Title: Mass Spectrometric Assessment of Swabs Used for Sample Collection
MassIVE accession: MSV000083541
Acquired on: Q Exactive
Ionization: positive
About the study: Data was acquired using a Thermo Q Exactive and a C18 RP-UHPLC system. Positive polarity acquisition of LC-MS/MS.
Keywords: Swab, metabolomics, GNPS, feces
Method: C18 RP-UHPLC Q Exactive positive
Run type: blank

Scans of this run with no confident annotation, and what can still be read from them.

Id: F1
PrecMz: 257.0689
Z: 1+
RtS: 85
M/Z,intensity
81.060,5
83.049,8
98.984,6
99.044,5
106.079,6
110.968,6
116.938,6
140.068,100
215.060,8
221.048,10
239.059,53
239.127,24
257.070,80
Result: Mass differences fit H2O to 239.059. By mass alone: 99.044 C5H7O2+, 83.049 C5H7O+. Formula: undetermined. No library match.

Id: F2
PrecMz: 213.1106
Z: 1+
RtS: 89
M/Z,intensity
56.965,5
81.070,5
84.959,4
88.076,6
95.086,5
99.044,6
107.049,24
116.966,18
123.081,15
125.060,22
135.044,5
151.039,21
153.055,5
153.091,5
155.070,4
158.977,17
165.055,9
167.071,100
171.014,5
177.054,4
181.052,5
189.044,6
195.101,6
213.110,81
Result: Ion formula probably C9H18NaO4+. This spectrum alone may not be enough to confirm it.

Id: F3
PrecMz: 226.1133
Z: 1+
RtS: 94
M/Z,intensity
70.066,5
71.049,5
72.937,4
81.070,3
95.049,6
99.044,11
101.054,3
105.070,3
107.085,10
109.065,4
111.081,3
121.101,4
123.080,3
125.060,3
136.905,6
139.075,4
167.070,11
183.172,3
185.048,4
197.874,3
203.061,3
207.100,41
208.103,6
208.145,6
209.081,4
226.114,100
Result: Formula: undetermined. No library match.

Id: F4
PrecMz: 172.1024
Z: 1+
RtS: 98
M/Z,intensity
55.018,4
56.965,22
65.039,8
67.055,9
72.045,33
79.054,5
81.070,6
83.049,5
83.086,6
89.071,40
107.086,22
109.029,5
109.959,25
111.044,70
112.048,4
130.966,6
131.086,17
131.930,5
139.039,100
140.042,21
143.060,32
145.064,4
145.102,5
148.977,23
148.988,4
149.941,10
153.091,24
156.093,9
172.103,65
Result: Formula: undetermined. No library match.

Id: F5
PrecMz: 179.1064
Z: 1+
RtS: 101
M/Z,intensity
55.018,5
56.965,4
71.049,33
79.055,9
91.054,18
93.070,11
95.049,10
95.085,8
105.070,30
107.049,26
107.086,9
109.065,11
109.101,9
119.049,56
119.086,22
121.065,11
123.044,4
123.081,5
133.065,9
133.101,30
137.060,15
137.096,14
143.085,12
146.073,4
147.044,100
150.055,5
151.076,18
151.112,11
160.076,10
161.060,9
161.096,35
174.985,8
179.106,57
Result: The ion is C11H15O2+. Estimated probability 0.99.
Peaks: 179.106: C11H15O2+ precursor | 161.096: C11H13O+ (loss of H2O) | 151.112: C10H15O+ (loss of CO) | 151.076: C9H11O2+ (loss of C2H4) | 143.085: C11H11+ (loss of 2 H2O) | 137.096: C9H13O+ (loss of C2H2O) | 137.060: C8H9O2+ (loss of C3H6) | 133.101: C10H13+ (loss of CH2O2) | 133.065: C9H9O+ (loss of C2H6O) | 123.081: C8H11O+ (loss of C3H4O) | 123.044: C7H7O2+ (loss of C4H8) | 121.065: C8H9O+ (loss of C3H6O) | 119.086: C9H11+ (loss of C2H4O2) | 119.049: C8H7O+ (loss of C3H8O) | 109.101: C8H13+ (loss of C3H2O2) | 109.065: C7H9O+ (loss of C4H6O) | 107.086: C8H11+ (loss of C3H4O2) | 107.049: C7H7O+ (loss of C4H8O) | 105.070: C8H9+ (loss of C3H6O2) | 95.085: C7H11+ (loss of C4H4O2) | 95.049: C6H7O+ (loss of C5H8O) | 93.070: C7H9+ (loss of C4H6O2) | 91.054: C7H7+ (loss of C4H8O2) | 79.055: C6H7+ (loss of C5H8O2) | 71.049: C4H7O+ (loss of C7H8O) | 55.018: C3H3O+ (loss of C8H12O)

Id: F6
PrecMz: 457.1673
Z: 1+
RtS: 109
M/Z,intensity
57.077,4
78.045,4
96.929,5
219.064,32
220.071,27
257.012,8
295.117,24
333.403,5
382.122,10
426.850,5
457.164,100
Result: Formula: undetermined. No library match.

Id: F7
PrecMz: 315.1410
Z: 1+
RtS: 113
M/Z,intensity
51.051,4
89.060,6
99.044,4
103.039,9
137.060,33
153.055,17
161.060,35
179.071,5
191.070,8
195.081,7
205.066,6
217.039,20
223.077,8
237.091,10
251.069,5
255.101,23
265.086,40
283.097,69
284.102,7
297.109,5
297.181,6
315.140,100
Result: By mass alone: 103.039 C4H7O3+, 99.044 C5H7O2+, 89.060 C4H9O2+. Formula: undetermined. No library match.

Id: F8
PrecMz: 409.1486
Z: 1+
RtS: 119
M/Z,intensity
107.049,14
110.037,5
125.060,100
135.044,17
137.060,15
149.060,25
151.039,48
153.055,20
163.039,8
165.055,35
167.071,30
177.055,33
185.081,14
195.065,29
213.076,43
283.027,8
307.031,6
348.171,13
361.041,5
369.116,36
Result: Ion C20H25O9+, likely [M+H]+ of C20H24O9; structure open. Estimated probability 0.85.
Ranked candidates for C20H24O9 [M+H]+: COc1cc(C(=O)C(CO)Oc2ccc(C(O)C(O)CO)cc2OC)ccc1O (in silico): 8% | COc1cc(C(O)C(CO)Oc2c(OC)cc(C(=O)CO)cc2OC)ccc1O: 3% | not listed: 89%
Peaks: 213.076: C10H13O5+ (loss of C10H12O4) | 195.065: C10H11O4+ | 185.081: C9H13O4+ | 177.055: C10H9O3+ | 167.071: C9H11O3+ | 165.055: C9H9O3+ | 163.039: C9H7O3+ | 153.055: C8H9O3+ | 151.039: C8H7O3+ | 149.060: C9H9O2+ | 137.060: C8H9O2+ | 135.044: C8H7O2+ | 125.060: C7H9O2+ | 107.049: C7H7O+
